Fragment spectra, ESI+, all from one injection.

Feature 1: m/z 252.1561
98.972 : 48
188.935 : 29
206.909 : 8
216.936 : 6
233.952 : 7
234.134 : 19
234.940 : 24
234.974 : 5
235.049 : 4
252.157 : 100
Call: The ion is C12H23NNaO3+. This ion alone may not settle the call. Much of the strong signal is not assigned to this ion. Eluted at 738 s.

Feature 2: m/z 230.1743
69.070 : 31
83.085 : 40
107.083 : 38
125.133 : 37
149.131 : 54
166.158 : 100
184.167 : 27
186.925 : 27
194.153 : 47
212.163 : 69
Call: The ion is C12H24NO3+. A better scan would help confirm this. Eluted at 738 s.

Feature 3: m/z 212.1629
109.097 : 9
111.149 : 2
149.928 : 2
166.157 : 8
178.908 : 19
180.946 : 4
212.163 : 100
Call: The ion is C12H22NO2+. A better scan would help confirm this. Eluted at 740 s.

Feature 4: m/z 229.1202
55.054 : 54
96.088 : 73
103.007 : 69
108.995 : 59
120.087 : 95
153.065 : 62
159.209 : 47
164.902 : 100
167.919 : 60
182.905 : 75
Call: Formula: undetermined. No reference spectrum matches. Eluted at 741 s.

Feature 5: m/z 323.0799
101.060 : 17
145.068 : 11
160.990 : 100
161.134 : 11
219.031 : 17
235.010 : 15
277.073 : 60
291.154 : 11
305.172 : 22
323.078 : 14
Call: Mass differences fit CH2O2 to 277.073. Formula: undetermined. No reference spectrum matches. Eluted at 745 s.

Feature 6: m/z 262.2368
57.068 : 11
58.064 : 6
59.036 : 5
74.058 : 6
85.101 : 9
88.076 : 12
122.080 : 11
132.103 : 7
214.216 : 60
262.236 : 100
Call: Tentatively N,N-bis(2-hydroxyethyl)decan-1-amine oxide, CCCCCCCCCC[N+]([O-])(CCO)CCO or a related isomer (C14H31NO3, [M+H]+). (p = 0.62). Eluted at 749 s.
Fragment ions: 85.101 = C6H13+; 88.076 = C4H10NO+; 122.080 = C4H12NO3+; 214.216 = C13H28NO+ (loss of CH4O2); 262.236 = precursor
Possible structures for C14H31NO3 [M+H]+ (probability): N,N-bis(2-hydroxyethyl)decan-1-amine oxide, CCCCCCCCCC[N+]([O-])(CCO)CCO (0.62); none of these (0.38)

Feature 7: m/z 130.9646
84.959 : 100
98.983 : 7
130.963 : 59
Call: Reads as inorganic or metal-containing ion. A better scan would help confirm this. (p = 0.70). Eluted at 753 s.

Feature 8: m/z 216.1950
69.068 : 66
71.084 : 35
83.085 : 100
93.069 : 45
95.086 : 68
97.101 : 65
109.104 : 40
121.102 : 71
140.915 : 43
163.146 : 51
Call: The ion is C12H26NO2+. Eluted at 755 s.

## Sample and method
Species: Mus musculus
Acquired on: 6545 Q-TOF LC/MS
Material: bronchoalveolar lavage fluid
Treatment: untreated
Latitude and longitude as deposited: 40.00 N, 83.02 W
Health: healthy
Extract: chloroform-methanol-water (1:3:1)
Dataset: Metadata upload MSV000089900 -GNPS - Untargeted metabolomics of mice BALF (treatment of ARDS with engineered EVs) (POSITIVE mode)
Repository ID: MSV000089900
